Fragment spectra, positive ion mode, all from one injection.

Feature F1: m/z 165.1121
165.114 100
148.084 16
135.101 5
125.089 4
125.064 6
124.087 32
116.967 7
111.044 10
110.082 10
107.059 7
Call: Ion formula probably C8H13N4+. A better scan would help confirm this. It comes off at 14.7 min.

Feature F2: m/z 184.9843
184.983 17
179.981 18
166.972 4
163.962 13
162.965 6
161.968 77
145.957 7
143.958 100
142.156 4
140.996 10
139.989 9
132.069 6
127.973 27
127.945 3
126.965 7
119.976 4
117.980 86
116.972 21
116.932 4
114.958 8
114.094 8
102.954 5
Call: Reads as inorganic or metal-containing ion. Confidence 0.80. It comes off at 14.7 min.

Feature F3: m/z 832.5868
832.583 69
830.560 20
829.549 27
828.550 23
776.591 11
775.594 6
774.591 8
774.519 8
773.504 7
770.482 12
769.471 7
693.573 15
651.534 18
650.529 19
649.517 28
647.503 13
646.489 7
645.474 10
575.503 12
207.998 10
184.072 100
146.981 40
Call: Likely formula C48H82NO8P ([M+H]+, ion C48H83NO8P+). Class: Glycerophospholipids. Confidence 0.88. It comes off at 14.7 min.
Annotated peaks: 832.583 = precursor | 776.591 = C46H83NO6P+ loss of C2O2 | 773.504 = C45H74O8P+ loss of C3H9N | 575.503 = C37H67O4+ | 207.998 = C5H7NO6P+ | 184.072 = C5H15NO4P+

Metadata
Organism or sample type: Mus musculus
Acquired on: maXis
Antibiotics: none
Extract: ethanol-water (9:1)
Treatment: high-fat diet
Material: feces
Health: NASH, obesity
Method: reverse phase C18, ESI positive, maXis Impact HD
Genotype: wild type
Time: 6 months
Strain: C57Bl/6
Title: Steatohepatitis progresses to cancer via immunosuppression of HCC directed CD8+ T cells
